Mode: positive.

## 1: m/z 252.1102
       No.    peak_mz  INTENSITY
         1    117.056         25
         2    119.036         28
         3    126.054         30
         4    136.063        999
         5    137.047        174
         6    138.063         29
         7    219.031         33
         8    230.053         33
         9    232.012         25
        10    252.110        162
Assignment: Main product ions: 137.047 C5H5N4O+, 136.063 C5H6N5+. Tentatively Deoxyadenosine, Nc1ncnc2c1ncn2C1CC(O)C(CO)O1 (C10H13N5O3, [M+H]+). It comes off at 26 s.
Candidates for C10H13N5O3 [M+H]+, with the chance of each: Deoxyadenosine, Nc1ncnc2c1ncn2C1CC(O)C(CO)O1 57%; 5'-deoxyadenosine, CC1OC(n2cnc3c(N)ncnc32)C(O)C1O 4%; cordycepin, Nc1ncnc2c1ncn2C1OC(CO)CC1O 4%; something else 35%

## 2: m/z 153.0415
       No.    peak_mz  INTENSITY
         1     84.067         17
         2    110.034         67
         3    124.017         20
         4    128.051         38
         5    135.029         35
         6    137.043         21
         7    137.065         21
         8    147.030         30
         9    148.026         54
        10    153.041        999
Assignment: Ion formula probably C5H5N4O2+. It comes off at 26 s.

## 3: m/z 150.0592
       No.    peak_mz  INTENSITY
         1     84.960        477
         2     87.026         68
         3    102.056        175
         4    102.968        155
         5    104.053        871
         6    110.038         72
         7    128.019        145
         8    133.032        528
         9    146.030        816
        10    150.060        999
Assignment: Precursor loses CH2O2 to 104.053, CH4S to 102.056. Fragments with one fitting formula: 102.056 C4H8NO2+. Formula: undetermined. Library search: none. It comes off at 27 s.

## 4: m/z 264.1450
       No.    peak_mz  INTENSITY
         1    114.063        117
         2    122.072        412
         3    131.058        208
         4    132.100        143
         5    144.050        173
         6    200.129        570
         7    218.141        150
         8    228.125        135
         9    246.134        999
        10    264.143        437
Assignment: Precursor loses H2O to 246.134, 2 H2O to 228.125, CH2O2 to 218.141, CH2O2 + H2O to 200.129. The ion is C11H22NO6+. This scan alone may not settle the call. It comes off at 27 s.

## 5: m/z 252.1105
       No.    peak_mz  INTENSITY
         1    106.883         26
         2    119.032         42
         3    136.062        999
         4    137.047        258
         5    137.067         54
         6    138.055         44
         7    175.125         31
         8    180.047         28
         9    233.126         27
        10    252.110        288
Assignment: Fragment formulas: 138.055 C7H8NO2+, 136.062 C5H6N5+. Tentatively Deoxyadenosine, Nc1ncnc2c1ncn2C1CC(O)C(CO)O1 (C10H13N5O3, [M+H]+). It comes off at 27 s.
Candidates for C10H13N5O3 [M+H]+, with the chance of each: Deoxyadenosine, Nc1ncnc2c1ncn2C1CC(O)C(CO)O1 57%; 5'-deoxyadenosine, CC1OC(n2cnc3c(N)ncnc32)C(O)C1O 4%; cordycepin, Nc1ncnc2c1ncn2C1OC(CO)CC1O 4%; something else 35%

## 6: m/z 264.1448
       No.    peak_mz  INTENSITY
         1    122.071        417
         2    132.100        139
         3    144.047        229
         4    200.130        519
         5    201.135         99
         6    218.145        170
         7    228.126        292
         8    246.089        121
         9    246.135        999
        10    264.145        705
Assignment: Precursor loses H2O to 246.135, CH2O2 + H2O to 200.130. C11H22NO6+; most likely C11H21NO6 as [M+H]+. No structure assigned. Likely class: Carboxylic acids and derivatives. This scan alone may not settle the call. It comes off at 28 s.
Candidates for C11H21NO6 [M+H]+, with the chance of each: CC(C)CC(NCC(=O)C(O)C(O)CO)C(=O)O 17%; CC(C)CC(NCC1(O)OCC(O)C1O)C(=O)O (in silico) 5%; something else 78%

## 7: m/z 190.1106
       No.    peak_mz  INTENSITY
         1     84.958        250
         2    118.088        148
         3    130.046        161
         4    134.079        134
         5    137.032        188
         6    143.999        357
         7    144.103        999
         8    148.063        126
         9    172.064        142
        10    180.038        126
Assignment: Fragments with one fitting formula: 144.103 C7H14NO2+, 118.088 C5H12NO2+. Formula: undetermined. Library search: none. It comes off at 28 s.

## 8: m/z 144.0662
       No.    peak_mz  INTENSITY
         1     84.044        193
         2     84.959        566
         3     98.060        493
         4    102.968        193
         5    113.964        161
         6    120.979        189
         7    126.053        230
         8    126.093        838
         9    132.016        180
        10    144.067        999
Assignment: Main product ions: 98.060 C5H8NO+, 84.044 C4H6NO+. Ion formula probably C6H10NO3+. It comes off at 29 s.

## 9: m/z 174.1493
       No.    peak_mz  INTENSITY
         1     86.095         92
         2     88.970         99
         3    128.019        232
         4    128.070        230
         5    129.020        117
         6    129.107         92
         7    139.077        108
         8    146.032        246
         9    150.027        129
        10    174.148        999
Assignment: Ion formula probably C9H20NO2+. It comes off at 29 s.

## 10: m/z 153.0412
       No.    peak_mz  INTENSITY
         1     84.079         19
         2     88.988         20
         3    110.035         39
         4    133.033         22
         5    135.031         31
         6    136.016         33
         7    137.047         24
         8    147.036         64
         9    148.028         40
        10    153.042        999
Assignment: Precursor loses NH3 to 136.016, H2O to 135.031, HNCO to 110.035. Main product ions: 135.031 C5H3N4O+, 110.035 C4H4N3O+. C5H5N4O2+; most likely C5H4N4O2 as [M+H]+. No structure assigned. It comes off at 30 s.

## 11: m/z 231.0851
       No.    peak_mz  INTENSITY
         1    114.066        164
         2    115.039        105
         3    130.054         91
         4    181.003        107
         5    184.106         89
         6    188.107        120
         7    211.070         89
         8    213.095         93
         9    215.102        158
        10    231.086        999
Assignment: Ion formula probably C8H16NaO6+. Another ion of the same compound would help confirm this. It comes off at 30 s.

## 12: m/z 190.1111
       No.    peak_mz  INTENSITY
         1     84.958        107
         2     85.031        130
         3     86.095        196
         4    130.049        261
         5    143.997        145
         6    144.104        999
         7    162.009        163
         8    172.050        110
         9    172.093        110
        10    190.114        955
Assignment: Fragments with one fitting formula: 86.095 C5H12N+. Commonly read as 86.095 (leucine or isoleucine immonium), though other structures fit. Formula: undetermined. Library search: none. It comes off at 30 s.

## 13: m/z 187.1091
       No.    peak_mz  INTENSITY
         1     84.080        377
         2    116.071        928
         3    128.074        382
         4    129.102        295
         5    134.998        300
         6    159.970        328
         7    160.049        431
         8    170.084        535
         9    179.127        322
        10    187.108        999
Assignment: The ion is C8H15N2O3+. This scan alone may not settle the call. Much of the strong signal is not assigned to this ion. It comes off at 30 s.

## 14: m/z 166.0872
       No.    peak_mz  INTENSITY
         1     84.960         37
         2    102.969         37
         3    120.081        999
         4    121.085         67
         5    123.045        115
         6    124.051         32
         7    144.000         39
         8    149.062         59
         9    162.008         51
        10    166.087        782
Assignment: Precursor loses CH2O2 to 120.081. The ion is C9H12NO2+. This scan alone may not settle the call. It comes off at 31 s.
Candidates for C9H8O2 [M+NH4]+, with the chance of each: Cinnamic acid, O=C(O)C=Cc1ccccc1 23%; something else 77%

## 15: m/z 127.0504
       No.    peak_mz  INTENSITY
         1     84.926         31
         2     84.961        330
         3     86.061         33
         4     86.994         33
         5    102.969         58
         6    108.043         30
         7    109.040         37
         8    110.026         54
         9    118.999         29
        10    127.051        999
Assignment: Precursor loses H2O to 109.040. The ion is C5H7N2O2+. This scan alone may not settle the call. It comes off at 31 s.

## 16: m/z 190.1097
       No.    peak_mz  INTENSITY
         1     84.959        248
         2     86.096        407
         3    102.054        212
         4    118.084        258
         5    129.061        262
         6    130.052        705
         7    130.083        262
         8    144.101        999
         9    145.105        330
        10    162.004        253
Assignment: Fragments with one fitting formula: 86.096 C5H12N+. Commonly read as 86.096 (leucine or isoleucine immonium), though other structures fit. Formula: undetermined. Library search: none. It comes off at 31 s.

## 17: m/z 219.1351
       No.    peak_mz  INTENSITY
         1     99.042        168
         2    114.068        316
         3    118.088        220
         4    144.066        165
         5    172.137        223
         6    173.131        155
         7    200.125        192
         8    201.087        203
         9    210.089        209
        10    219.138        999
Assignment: Precursor loses CH2O2 to 173.131. Fragments with one fitting formula: 144.066 C6H10NO3+. Formula: undetermined. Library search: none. It comes off at 31 s.

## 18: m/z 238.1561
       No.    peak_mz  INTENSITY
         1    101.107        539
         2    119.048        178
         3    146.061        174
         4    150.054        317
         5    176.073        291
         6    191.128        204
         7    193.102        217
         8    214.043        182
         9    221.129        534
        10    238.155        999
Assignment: Precursor loses NH3 to 221.129. Fragments with one fitting formula: 101.107 C5H13N2+. Formula: undetermined. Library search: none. It comes off at 32 s.

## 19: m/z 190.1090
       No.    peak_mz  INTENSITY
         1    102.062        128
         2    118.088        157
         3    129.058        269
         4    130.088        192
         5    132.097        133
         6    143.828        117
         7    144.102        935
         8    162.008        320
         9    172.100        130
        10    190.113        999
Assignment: Precursor loses H2O to 172.100, C2H4O2 to 130.088. Formula: undetermined. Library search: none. It comes off at 32 s.

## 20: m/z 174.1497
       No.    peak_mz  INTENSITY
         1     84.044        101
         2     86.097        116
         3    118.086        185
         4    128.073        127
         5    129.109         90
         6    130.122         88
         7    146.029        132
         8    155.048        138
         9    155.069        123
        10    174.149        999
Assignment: Precursor loses C4H8 to 118.086. Peaks explained: 118.086 C5H12NO2+, 86.097 C5H12N+. C9H20NO2+; most likely C9H19NO2 as [M+H]+. No structure assigned. It comes off at 32 s.

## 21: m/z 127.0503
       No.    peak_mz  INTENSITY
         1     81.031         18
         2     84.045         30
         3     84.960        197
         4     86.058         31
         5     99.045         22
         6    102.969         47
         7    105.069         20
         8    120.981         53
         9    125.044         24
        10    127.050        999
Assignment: Precursor loses HNCO to 84.045. The ion is C5H7N2O2+. This scan alone may not settle the call. It comes off at 33 s.

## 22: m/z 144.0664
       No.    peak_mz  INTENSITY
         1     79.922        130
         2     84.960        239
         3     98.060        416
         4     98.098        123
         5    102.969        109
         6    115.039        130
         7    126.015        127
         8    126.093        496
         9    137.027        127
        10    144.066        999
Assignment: Precursor loses CH2O2 to 98.060. Fragment formulas: 115.039 C5H7O3+, 98.060 C5H8NO+. C6H10NO3+; most likely C6H9NO3 as [M+H]+. No structure assigned. It comes off at 33 s.

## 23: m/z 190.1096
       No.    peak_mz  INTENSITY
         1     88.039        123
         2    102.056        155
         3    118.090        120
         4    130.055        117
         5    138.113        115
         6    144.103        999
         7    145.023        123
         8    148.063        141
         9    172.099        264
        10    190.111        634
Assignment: Precursor loses H2O to 172.099, C3H6 to 148.063. Fragments with one fitting formula: 102.056 C4H8NO2+. Formula: undetermined. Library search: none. It comes off at 33 s.

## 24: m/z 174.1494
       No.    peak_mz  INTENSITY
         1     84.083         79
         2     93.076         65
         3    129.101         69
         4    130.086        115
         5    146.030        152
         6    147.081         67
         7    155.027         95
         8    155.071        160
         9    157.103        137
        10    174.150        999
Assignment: Ion formula probably C9H20NO2+. It comes off at 34 s.

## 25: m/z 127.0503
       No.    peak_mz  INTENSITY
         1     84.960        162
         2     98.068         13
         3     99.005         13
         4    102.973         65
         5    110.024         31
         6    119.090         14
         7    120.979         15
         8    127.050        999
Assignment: Precursor loses NH3 to 110.024. C5H7N2O2+; most likely C5H6N2O2 as [M+H]+. No structure assigned. It comes off at 34 s.

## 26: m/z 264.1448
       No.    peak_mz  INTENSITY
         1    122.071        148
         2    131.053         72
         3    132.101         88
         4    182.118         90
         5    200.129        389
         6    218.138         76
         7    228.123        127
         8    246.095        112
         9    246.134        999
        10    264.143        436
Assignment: Precursor loses H2O to 246.134, 2 H2O to 228.123, CH2O2 + H2O to 200.129. Fragments: 246.134 C11H20NO5+, 200.129 C10H18NO3+. Ion formula probably C11H22NO6+. It comes off at 34 s.

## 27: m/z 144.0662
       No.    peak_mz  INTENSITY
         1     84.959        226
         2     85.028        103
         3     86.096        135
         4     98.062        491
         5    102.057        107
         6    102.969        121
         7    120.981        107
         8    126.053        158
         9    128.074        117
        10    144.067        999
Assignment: Precursor loses CH2O2 to 98.062. The ion is C6H10NO3+. It comes off at 34 s.

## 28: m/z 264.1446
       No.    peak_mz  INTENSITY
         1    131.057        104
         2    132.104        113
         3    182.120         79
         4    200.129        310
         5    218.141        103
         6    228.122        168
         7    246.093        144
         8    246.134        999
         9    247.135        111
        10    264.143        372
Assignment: Precursor loses H2O to 246.134, CH2O2 + H2O to 200.129. Ion formula probably C11H22NO6+. This scan alone may not settle the call. It comes off at 35 s.

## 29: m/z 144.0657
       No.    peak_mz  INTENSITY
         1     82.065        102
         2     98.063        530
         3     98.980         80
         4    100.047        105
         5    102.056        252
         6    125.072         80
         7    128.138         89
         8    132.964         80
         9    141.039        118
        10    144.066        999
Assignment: Precursor loses C2H2O to 102.056. Assigned ions: 102.056 C4H8NO2+, 82.065 C5H8N+. C6H10NO3+; most likely C6H9NO3 as [M+H]+. No structure assigned. It comes off at 35 s.

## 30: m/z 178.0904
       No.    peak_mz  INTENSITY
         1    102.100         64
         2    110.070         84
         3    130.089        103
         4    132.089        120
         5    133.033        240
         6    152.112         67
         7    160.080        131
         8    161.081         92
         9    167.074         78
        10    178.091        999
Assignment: Precursor loses H2O to 160.080, C2H7N to 133.033. Assigned ions: 160.080 C7H14NOS+, 133.033 C5H9O2S+. C7H16NO2S+; most likely C7H15NO2S as [M+H]+. No structure assigned. It comes off at 36 s.

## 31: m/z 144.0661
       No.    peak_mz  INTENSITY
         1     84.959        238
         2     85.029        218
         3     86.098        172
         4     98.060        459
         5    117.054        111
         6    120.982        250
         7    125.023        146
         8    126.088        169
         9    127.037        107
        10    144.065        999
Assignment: Precursor loses CH2O2 to 98.060. C6H10NO3+; most likely C6H9NO3 as [M+H]+. No structure assigned. It comes off at 37 s.

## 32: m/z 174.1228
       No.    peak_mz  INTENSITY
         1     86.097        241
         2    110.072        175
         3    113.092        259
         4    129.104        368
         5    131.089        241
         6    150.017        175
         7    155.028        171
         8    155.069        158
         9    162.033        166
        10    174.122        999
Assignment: Fragments with one fitting formula: 86.097 C5H12N+. Commonly read as 86.097 (leucine or isoleucine immonium), though other structures fit. Formula: undetermined. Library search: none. It comes off at 37 s.

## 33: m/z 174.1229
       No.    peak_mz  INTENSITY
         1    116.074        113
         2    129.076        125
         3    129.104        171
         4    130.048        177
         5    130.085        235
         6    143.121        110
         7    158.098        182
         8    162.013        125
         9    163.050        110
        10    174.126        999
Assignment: Formula: undetermined. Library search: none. It comes off at 38 s.

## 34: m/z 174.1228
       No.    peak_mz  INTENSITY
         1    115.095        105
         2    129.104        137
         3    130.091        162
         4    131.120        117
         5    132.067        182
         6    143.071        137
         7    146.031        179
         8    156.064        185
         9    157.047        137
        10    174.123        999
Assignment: Ion formula probably C7H16N3O2+. This scan alone may not settle the call. It comes off at 39 s.

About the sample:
Sample origin: Mus musculus
Instrument: maXis
Preparation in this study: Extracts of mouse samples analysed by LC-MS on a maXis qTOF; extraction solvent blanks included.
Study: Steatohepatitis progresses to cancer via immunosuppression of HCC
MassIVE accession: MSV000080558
